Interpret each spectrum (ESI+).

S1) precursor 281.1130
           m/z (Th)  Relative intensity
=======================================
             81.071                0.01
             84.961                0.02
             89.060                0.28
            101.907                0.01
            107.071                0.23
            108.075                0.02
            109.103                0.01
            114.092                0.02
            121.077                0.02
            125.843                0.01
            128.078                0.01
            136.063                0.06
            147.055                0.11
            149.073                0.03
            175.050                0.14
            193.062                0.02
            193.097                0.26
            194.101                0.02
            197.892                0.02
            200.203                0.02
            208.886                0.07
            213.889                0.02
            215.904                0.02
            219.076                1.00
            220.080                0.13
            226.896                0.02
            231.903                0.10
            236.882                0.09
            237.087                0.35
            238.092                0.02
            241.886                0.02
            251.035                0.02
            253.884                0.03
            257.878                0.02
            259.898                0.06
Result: Low-mass fragments fit 107.071 C4H11O3+, 89.060 C4H9O2+. Ranked ion formulas (unconfirmed): C13H17N2O5+ 0.29. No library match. Elutes at 706 s.

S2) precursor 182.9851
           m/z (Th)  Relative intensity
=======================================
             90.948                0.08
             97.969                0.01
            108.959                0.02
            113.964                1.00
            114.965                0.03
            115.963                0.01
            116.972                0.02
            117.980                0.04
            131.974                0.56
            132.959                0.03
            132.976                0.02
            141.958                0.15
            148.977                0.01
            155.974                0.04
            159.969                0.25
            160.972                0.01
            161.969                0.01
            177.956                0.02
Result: Likely inorganic or metal-containing ion. Confidence 0.80. Elutes at 706 s.

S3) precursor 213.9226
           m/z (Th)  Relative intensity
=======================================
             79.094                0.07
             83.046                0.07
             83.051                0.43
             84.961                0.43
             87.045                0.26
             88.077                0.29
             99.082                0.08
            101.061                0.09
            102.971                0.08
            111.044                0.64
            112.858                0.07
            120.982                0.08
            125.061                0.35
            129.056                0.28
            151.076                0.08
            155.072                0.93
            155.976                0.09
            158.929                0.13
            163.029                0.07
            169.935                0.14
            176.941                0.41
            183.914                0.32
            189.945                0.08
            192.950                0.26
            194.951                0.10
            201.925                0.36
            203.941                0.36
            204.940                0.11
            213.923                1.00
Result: Probably not a sample metabolite as such: iron adduct ion, FeC5H3N2O2Cl+. A better scan would help confirm this. Confidence 0.85. Elutes at 707 s.

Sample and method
Species: Homo sapiens
Mass spectrometer: Q Exactive
Study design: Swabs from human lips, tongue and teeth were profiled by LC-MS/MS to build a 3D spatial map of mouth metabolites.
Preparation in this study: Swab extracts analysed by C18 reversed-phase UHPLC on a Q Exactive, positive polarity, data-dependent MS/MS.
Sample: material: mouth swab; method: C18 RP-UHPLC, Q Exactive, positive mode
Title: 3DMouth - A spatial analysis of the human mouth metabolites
